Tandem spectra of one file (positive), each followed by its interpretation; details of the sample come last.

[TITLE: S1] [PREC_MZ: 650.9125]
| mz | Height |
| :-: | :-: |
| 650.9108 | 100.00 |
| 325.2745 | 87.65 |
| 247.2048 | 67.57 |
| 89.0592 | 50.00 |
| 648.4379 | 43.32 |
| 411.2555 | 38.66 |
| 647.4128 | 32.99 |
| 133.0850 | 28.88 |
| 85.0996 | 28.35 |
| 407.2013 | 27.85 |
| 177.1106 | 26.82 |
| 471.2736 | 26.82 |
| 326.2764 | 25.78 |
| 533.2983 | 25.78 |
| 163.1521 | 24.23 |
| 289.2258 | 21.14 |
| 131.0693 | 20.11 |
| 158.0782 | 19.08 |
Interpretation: By mass alone: 89.0592 C4H9O2+. Often a marker: 89.0592 (polyethylene glycol unit); isomers are possible. tR 390 s.

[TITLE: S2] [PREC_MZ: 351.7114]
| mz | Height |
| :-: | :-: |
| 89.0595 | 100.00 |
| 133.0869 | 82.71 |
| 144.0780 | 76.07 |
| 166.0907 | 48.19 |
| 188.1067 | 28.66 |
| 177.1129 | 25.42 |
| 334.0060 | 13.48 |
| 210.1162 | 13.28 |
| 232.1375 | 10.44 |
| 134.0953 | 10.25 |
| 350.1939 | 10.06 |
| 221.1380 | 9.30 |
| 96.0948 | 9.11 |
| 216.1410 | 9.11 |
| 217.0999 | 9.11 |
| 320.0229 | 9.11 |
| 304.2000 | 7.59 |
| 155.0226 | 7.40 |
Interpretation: By mass alone: 89.0595 C4H9O2+. Often a marker: 89.0595 (polyethylene glycol unit); isomers are possible. tR 185 s.

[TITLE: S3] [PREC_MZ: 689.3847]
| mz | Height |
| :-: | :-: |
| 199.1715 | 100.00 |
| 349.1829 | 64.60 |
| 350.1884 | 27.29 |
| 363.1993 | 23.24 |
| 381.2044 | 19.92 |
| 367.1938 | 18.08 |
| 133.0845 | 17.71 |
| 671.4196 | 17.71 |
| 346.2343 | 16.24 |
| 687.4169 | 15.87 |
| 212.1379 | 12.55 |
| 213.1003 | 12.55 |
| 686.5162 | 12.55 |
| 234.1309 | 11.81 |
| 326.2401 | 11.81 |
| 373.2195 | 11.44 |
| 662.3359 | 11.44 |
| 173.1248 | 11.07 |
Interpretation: No confident match or formula. tR 339 s.

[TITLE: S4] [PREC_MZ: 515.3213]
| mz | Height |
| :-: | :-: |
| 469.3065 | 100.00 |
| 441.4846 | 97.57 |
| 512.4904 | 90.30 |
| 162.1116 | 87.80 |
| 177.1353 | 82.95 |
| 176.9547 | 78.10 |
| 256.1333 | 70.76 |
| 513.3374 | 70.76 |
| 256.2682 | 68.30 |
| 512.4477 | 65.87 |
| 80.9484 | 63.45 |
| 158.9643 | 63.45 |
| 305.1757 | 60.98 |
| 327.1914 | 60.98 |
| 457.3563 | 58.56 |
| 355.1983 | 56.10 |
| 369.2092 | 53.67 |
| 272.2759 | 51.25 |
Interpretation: Tentative composition C27H47O9+. This scan alone may not settle the call. tR 586 s.

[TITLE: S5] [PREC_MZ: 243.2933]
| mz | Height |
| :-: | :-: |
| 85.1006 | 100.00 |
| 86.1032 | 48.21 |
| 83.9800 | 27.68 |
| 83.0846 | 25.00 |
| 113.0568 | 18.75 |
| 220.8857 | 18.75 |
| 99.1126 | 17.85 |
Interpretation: No confident match or formula. tR 484 s.

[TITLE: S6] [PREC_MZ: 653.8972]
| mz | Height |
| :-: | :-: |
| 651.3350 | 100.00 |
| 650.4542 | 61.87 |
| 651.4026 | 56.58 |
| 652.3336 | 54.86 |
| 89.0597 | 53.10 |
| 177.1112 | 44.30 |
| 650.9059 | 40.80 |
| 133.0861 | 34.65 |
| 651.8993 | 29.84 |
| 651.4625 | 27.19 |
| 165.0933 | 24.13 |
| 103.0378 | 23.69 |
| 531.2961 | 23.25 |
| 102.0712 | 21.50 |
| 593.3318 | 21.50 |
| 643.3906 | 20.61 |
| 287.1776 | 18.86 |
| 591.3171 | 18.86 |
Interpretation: By mass alone: 103.0378 C4H7O3+, 89.0597 C4H9O2+. Often a marker: 89.0597 (polyethylene glycol unit); isomers are possible. tR 390 s.

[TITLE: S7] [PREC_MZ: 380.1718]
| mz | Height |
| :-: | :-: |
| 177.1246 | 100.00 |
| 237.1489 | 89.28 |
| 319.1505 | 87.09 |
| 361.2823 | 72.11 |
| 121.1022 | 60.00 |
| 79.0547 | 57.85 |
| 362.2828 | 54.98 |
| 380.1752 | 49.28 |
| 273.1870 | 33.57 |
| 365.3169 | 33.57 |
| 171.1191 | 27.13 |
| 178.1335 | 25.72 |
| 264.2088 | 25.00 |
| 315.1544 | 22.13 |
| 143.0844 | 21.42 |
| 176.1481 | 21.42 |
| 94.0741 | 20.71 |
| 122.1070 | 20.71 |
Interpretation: Tentative composition C19H27N2O4S+. What was isolated is the M+1 isotope of that ion. tR 273 s.

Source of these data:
Species: Homo sapiens
MS platform: maXis
Study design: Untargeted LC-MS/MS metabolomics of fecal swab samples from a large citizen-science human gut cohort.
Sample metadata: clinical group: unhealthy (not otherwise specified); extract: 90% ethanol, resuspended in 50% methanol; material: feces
Study: AmericanGut3K dataset
Tags: Fecal
